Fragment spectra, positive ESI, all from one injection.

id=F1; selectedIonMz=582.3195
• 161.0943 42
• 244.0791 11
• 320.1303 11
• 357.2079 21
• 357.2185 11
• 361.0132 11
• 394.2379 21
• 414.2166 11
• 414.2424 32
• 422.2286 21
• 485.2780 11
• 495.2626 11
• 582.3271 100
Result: Candidate ion formulas, none certain: C30H49NO8P+, score 0.12. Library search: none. It comes off at 257 s.

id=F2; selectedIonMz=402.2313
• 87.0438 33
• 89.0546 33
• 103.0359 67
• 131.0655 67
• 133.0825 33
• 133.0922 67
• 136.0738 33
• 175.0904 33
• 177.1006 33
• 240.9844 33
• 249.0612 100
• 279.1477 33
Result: Best ion formula, uncertain: C16H36NO10+. The call may need more than this one scan. Some main peaks are unassigned, so the spectrum may be mixed. It comes off at 258 s.

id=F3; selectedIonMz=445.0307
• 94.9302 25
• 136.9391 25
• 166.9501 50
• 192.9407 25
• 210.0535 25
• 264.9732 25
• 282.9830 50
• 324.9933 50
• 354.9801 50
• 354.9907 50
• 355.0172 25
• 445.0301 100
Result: Likely inorganic or metal-containing ion. Estimated probability 0.65. It comes off at 258 s.

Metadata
Source: Homo sapiens
MS platform: ABI Sciex 6600 TripleTOF
Strain: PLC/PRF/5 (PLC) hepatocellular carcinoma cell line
Material: Cultured cells
Genotype: wild type
Sample: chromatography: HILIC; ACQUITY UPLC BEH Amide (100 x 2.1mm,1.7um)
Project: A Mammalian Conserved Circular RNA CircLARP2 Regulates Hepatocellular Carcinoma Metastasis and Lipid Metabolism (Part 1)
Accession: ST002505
